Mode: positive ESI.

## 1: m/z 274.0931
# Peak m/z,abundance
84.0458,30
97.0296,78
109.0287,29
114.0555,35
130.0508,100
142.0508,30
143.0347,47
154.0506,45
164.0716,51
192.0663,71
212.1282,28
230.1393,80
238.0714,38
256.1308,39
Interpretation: Precursor loses 2 H2O to 238.0714, C5H8O4 to 142.0508. Low-mass fragments fit 142.0508 C6H8NO3+, 130.0508 C5H8NO3+, 114.0555 C5H8NO2+, 97.0296 C5H5O2+, 84.0458 C4H6NO+. Elutes at 0.4 min.

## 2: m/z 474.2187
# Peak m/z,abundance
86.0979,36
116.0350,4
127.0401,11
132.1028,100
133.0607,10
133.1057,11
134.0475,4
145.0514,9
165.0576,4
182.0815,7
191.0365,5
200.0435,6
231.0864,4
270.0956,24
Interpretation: Low-mass fragments fit 132.1028 C6H14NO2+, 127.0401 C6H7O3+, 86.0979 C5H12N+. Elutes at 0.4 min.

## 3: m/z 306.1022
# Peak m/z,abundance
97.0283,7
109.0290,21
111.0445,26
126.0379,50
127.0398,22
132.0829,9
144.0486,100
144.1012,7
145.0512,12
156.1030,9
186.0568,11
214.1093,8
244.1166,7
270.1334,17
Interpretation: Formula candidates: C12H20NO6S+ (score 0.10, explains 70%). Precursor loses C6H10O5 to 144.0486, C6H12O6 to 126.0379. Low-mass fragments fit 156.1030 C8H14NO2+. Elutes at 0.4 min.

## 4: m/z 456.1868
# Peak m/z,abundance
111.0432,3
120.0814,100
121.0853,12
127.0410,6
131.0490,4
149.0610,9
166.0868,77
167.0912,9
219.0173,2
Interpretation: Best ion formula, uncertain: C21H30NO10+. Likely class: Carboxylic acids and derivatives. Elutes at 0.5 min.
Peak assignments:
- 166.0868 C9H12NO2+
- 149.0610 C9H9O2+
- 131.0490 C9H7O+
- 120.0814 C8H10N+

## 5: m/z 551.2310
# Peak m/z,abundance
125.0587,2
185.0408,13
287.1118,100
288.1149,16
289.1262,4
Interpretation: Best ion formula, uncertain: C22H40NaO14+. Elutes at 1.7 min.
Peak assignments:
- 289.1262 C11H22NaO7+

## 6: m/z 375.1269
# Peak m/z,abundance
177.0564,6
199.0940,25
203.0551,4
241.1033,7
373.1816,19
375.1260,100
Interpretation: Likely formula C14H24O10 ([M+Na]+, ion C14H24NaO10+). Elutes at 2.9 min.
Peak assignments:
- 375.1260 C14H24NaO10+ precursor
- 203.0551 C8H11O6+ loss of C6H13NaO4
- 199.0940 C8H16NaO4+ loss of C6H8O6
- 177.0564 C10H9O3+ loss of C4H15NaO7

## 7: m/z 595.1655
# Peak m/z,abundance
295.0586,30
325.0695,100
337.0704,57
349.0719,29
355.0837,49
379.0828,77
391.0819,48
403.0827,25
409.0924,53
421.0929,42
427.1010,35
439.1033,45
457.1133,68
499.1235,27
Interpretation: The ion is C27H31O15+. A better scan would help confirm this. Elutes at 3.4 min.

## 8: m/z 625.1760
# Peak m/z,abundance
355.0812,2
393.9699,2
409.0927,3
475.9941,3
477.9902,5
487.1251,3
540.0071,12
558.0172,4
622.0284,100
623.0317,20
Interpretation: The ion is C28H33O16+. Much of the strong signal is not assigned to this ion. Elutes at 3.5 min.

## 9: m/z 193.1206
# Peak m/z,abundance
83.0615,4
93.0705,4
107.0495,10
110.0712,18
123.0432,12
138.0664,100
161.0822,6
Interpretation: Low-mass fragments fit 138.0664 C6H8N3O+, 110.0712 C5H8N3+. Elutes at 3.5 min.

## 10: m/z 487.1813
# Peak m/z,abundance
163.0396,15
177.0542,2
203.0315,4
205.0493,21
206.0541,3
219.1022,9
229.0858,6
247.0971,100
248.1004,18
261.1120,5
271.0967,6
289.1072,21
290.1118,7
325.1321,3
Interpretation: Likely formula C22H30O12 ([M+H]+, ion C22H31O12+). Elutes at 3.5 min.
Possible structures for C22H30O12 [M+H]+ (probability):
- CC(C)(O)CC(O)Oc1c(CCC(=O)O)c(OC2OC(CO)C(O)C(O)C2O)cc2occc12 0.12
- CC(C)(O)C(O)COc1c(OC2OC(CO)C(O)C(O)C2O)c(CCC(=O)O)cc2ccoc12 (in silico) 0.06
- other 0.82
Peak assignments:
- 289.1072 C16H17O5+ loss of C6H14O7
- 261.1120 C15H17O4+
- 247.0971 C14H15O4+
- 229.0858 C14H13O3+
- 219.1022 C13H15O3+
- 205.0493 C11H9O4+
- 163.0396 C9H7O3+

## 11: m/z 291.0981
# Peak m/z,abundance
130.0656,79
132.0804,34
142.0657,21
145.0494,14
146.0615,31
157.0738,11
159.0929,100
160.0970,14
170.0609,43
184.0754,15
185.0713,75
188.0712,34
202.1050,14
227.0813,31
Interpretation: [M+H]+ of C14H14N2O5; best candidate, uncertain: Malonyltryptophan, O=C(O)CC(=O)NC(Cc1c[nH]c2ccccc12)C(=O)O. Elutes at 3.6 min.
Possible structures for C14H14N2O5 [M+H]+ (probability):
- Malonyltryptophan, O=C(O)CC(=O)NC(Cc1c[nH]c2ccccc12)C(=O)O 0.66
- other 0.34
Peak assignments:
- 227.0813 C13H11N2O2+ loss of CH2O2 + H2O
- 188.0712 C11H10NO2+ loss of C3H5NO3
- 185.0713 C11H9N2O+ loss of C3H6O4
- 184.0754 C12H10NO+ loss of C2H5NO4
- 170.0609 C11H8NO+ loss of C3H7NO4
- 159.0929 C10H11N2+ loss of C4H4O5
- 146.0615 C9H8NO+ loss of C5H7NO4
- 145.0494 C6H9O4+ loss of C8H6N2O
- 142.0657 C10H8N+ loss of C4H7NO5
- 132.0804 C9H10N+ loss of C5H5NO5
- 130.0656 C9H8N+ loss of C5H7NO5

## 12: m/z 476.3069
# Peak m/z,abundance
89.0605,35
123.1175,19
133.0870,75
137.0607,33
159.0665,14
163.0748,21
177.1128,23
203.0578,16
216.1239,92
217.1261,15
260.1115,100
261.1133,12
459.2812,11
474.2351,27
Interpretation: The ion is C20H46NO11+. Elutes at 3.6 min.
Peak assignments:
- 459.2812 C20H43O11+ loss of NH3
- 216.1239 C10H18NO4+
- 177.1128 C8H17O4+
- 159.0665 C7H11O4+
- 137.0607 C8H9O2+
- 133.0870 C6H13O3+
- 123.1175 C9H15+
- 89.0605 C4H9O2+

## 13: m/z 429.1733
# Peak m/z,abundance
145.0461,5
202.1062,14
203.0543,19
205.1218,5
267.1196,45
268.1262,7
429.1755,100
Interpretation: Best ion formula, uncertain: C18H30NaO10+. This spectrum alone may not be enough to confirm it. Elutes at 3.9 min.

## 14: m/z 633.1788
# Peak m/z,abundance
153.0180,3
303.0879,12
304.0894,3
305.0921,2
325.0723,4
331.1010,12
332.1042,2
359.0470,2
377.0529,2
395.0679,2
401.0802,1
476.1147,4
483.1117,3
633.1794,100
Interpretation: [M+Na]+ of C28H34O15; probably Neohesperidin, COc1ccc(C2CC(=O)c3c(O)cc(OC4OC(CO)C(O)C(O)C4OC4OC(C)C(O)C(O)C4O)cc3O2)cc1O or a near isomer. Elutes at 4.1 min.
Possible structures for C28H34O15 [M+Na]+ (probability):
- Neohesperidin, COc1ccc(C2CC(=O)c3c(O)cc(OC4OC(CO)C(O)C(O)C4OC4OC(C)C(O)C(O)C4O)cc3O2)cc1O 0.10
- Hesperidin, COc1ccc(C2CC(=O)c3c(O)cc(OC4OC(COC5OC(C)C(O)C(O)C5O)C(O)C(O)C4O)cc3O2)cc1O 0.06
- COc1cc(C2CC(=O)c3c(O)cc(OC4OC(CO)C(O)C(O)C4OC4OC(C)C(O)C(O)C4O)cc3O2)ccc1O 0.06
- COc1ccc(C=CC(=O)c2c(O)cc(OC3OC(CO)C(O)C(O)C3OC3OC(C)C(O)C(O)C3O)cc2O)cc1O 0.06
- Clematin, COc1cc(C2CC(=O)c3c(O)cc(OC4OC(COC5OC(C)C(O)C(O)C5O)C(O)C(O)C4O)cc3O2)ccc1O 0.04
- other 0.68
Peak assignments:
- 633.1794 C28H34NaO15+ precursor
- 483.1117 C19H24NaO13+ loss of C9H10O2
- 377.0529 C17H13O10+
- 331.1010 C12H20NaO9+
- 325.0723 C18H13O6+
- 303.0879 C16H15O6+
- 153.0180 C7H5O4+

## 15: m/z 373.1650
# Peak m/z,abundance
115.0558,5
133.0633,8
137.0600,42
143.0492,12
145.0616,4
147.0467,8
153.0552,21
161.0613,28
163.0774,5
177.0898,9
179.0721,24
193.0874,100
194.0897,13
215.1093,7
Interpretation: [M+H-H2O]+ of C21H26O7; best candidate, uncertain: COc1cc(CCC(=O)CC(O)CCc2cc(O)c(O)c(OC)c2)ccc1O. Elutes at 4.4 min.
Possible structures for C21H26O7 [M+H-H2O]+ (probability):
- COc1cc(CCC(=O)CC(O)CCc2cc(O)c(O)c(OC)c2)ccc1O 0.52
- other 0.48
Peak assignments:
- 193.0874 C11H13O3+ loss of C10H12O3
- 179.0721 C10H11O3+ loss of C11H14O3
- 161.0613 C10H9O2+
- 153.0552 C8H9O3+
- 143.0492 C10H7O+
- 137.0600 C8H9O2+

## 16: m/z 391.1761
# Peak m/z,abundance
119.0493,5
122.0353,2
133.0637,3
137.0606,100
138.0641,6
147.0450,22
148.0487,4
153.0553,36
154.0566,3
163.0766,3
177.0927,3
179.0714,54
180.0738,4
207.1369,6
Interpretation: [M+H]+ of C21H26O7; best candidate, uncertain: COc1cc(CCC(=O)CC(O)CCc2cc(O)c(O)c(OC)c2)ccc1O. Elutes at 4.4 min.
Possible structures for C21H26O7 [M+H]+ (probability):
- COc1cc(CCC(=O)CC(O)CCc2cc(O)c(O)c(OC)c2)ccc1O 0.62
- COc1cc(CCC(=O)CC(O)CCc2ccc(O)c(OCO)c2)ccc1O 0.04
- other 0.34
Peak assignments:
- 179.0714 C10H11O3+
- 153.0553 C8H9O3+
- 147.0450 C9H7O2+
- 137.0606 C8H9O2+
- 119.0493 C8H7O+

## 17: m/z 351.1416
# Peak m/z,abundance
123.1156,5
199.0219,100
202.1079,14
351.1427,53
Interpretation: Best ion formula, uncertain: C16H24NaO7+. Elutes at 4.5 min.
Peak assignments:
- 351.1427 C16H24NaO7+ precursor
- 199.0219 C6H8NaO6+ loss of C10H16O

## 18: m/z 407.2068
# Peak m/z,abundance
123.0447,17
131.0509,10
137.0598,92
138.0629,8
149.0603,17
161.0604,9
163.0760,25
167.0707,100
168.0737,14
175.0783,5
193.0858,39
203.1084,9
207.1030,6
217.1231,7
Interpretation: [M+H]+ of C22H30O7; best candidate, uncertain: COc1cc(CCC(O)CC(O)CCc2cc(OC)c(O)c(OC)c2)ccc1O. Elutes at 4.6 min.
Possible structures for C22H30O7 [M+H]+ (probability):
- COc1cc(CCC(O)CC(O)CCc2cc(OC)c(O)c(OC)c2)ccc1O 0.66
- other 0.34
Peak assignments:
- 217.1231 C14H17O2+ loss of C8H14O5
- 207.1030 C12H15O3+
- 203.1084 C13H15O2+
- 193.0858 C11H13O3+
- 167.0707 C9H11O3+
- 163.0760 C10H11O2+
- 161.0604 C10H9O2+
- 149.0603 C9H9O2+
- 137.0598 C8H9O2+
- 123.0447 C7H7O2+

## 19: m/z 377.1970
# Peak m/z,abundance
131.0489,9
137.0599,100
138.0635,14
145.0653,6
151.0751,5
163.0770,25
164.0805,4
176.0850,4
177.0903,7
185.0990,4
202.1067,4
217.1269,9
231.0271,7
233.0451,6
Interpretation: [M+H]+ of C21H28O6, probably Octahydrocurcumin, COc1cc(CCC(O)CC(O)CCc2ccc(O)c(OC)c2)ccc1O. Elutes at 4.6 min.
Possible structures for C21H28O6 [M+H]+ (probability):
- Octahydrocurcumin, COc1cc(CCC(O)CC(O)CCc2ccc(O)c(OC)c2)ccc1O 0.78
- other 0.22
Peak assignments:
- 233.0451 C12H9O5+ loss of C9H20O
- 163.0770 C10H11O2+
- 151.0751 C9H11O2+ (*CCc1ccc(O)c(OC)c1)
- 145.0653 C10H9O+
- 137.0599 C8H9O2+ (*Cc1ccc(O)c(OC)c1)
- 131.0489 C9H7O+

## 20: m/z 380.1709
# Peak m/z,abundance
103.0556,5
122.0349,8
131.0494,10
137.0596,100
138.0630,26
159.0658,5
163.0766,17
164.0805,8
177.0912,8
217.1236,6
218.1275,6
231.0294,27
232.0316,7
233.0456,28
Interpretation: Best ion formula, uncertain: C19H26NO7+. Elutes at 4.7 min.
Peak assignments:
- 233.0456 C12H9O5+ loss of C7H17NO2
- 217.1236 C14H17O2+ loss of C5H9NO5
- 177.0912 C11H13O2+
- 163.0766 C10H11O2+
- 159.0658 C7H11O4+
- 137.0596 C8H9O2+
- 131.0494 C9H7O+
- 103.0556 C8H7+

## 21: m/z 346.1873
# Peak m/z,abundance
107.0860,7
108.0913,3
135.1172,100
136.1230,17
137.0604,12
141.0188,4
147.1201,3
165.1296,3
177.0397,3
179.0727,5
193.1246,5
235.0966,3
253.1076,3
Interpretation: Formula candidates: C16H28NO7+ (score 0.66, explains 69%). Top candidate: [M+NH4]+ of C16H24O7. Under C16H28NO7+: fragments: 141.0188 C6H5O4+, 137.0604 C8H9O2+, 135.1172 C10H15+, 107.0860 C8H11+. Elutes at 4.8 min.

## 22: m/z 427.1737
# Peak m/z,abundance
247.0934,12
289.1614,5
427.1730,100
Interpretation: The ion is C22H28NaO7+. This ion alone may not settle the call. Elutes at 4.8 min.

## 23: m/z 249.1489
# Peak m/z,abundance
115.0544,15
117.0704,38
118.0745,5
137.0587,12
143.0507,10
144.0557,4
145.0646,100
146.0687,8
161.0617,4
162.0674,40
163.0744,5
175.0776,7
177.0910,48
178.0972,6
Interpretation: [M+H-H2O]+ of C15H22O4, probably Gingerol, CCCC(O)CC(=O)CCc1ccc(O)c(OC)c1. Elutes at 4.8 min.
Possible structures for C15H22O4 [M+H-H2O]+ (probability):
- Gingerol, CCCC(O)CC(=O)CCc1ccc(O)c(OC)c1 0.73
- other 0.27
Peak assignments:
- 177.0910 C11H13O2+ loss of C4H8O
- 162.0674 C10H10O2+•
- 145.0646 C10H9O+ loss of C5H12O2
- 117.0704 C9H9+ loss of C6H12O3
- 115.0544 C9H7+ loss of C6H14O3

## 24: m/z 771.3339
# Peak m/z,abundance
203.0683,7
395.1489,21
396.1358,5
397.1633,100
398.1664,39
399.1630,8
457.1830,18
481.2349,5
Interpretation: [2M+Na]+ of C21H26O6; a weak lead is Hexahydrocurcumin, COc1cc(CCC(=O)CC(O)CCc2ccc(O)c(OC)c2)ccc1O or something close to it. This ion alone may not settle the call. Elutes at 4.8 min.
Peak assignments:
- 481.2349 C30H34NaO4+
- 457.1830 C23H30NaO8+
- 397.1633 C21H26NaO6+
- 203.0683 C10H12NaO3+

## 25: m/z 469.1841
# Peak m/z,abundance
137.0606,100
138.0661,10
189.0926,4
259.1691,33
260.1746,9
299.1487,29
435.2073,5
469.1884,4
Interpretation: Best ion formula, uncertain: C24H30NaO8+. Elutes at 5.5 min.
Peak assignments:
- 469.1884 C24H30NaO8+ precursor
- 137.0606 C8H9O2+

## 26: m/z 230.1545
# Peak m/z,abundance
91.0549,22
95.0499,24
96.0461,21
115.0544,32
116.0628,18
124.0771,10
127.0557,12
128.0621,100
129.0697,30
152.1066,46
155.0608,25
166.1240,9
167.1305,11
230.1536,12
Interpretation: Likely the lipid FA 11:6 amide of isobutylamine (C15H19NO, [M+H]+). Elutes at 5.9 min.
Peak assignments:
- 230.1536 C15H20NO+ precursor
- 166.1240 C10H16NO+ loss of C5H4
- 129.0697 C10H9+ loss of C5H11NO
- 128.0621 C10H8+•
- 127.0557 C10H7+ loss of C5H13NO
- 124.0771 C7H10NO+ loss of C8H10
- 116.0628 C9H8+•
- 115.0544 C9H7+ loss of C6H13NO
- 95.0499 C6H7O+ loss of C9H13N
- 91.0549 C7H7+ loss of C8H13NO

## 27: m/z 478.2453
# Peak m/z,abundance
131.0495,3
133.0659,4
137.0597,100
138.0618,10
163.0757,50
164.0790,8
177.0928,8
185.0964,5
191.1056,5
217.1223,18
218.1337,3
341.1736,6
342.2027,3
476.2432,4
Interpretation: [M+NH4]+ of C25H32O8; best candidate, uncertain: Diacetoxy-1,7-bis-(4-hydroxy-3-methoxy-phenyl)heptane, COc1cc(CCC(CC(CCc2ccc(O)c(OC)c2)OC(C)=O)OC(C)=O)ccc1O. Elutes at 6.0 min.
Possible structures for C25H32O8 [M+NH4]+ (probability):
- Diacetoxy-1,7-bis-(4-hydroxy-3-methoxy-phenyl)heptane, COc1cc(CCC(CC(CCc2ccc(O)c(OC)c2)OC(C)=O)OC(C)=O)ccc1O 0.59
- other 0.41
Peak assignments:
- 217.1223 C14H17O2+
- 185.0964 C13H13O+
- 177.0928 C11H13O2+
- 163.0757 C10H11O2+
- 137.0597 C8H9O2+

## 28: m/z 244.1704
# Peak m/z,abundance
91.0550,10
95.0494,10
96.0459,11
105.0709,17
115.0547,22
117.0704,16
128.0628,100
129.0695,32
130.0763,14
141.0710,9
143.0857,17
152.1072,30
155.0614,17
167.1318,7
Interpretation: A weak lead: FA 12:6 amide of isobutylamine, C16H21NO, [M+H]+. Elutes at 6.3 min.
Peak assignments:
- 152.1072 C9H14NO+ loss of C7H8
- 143.0857 C11H11+ loss of C5H11NO
- 141.0710 C11H9+ loss of C5H13NO
- 129.0695 C10H9+ loss of C6H13NO
- 128.0628 C10H8+•
- 117.0704 C9H9+ loss of C7H13NO
- 115.0547 C9H7+ loss of C7H15NO
- 105.0709 C8H9+ loss of C8H13NO
- 95.0494 C6H7O+ loss of C10H15N
- 91.0550 C7H7+ loss of C9H15NO

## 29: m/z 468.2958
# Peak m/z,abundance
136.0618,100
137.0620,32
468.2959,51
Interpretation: Best ion formula, uncertain: C26H38N5O3+. Elutes at 6.4 min.
Peak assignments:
- 468.2959 C26H38N5O3+ precursor
- 136.0618 C5H6N5+

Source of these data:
Source given for the study: food metagenome
MS platform: maXis
Extract: ethanol
Material: Tea_leaf_presweetened_with_sugar
Method: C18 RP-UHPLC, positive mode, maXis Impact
Dataset: GFOP - Food - Plate8 normalLQ
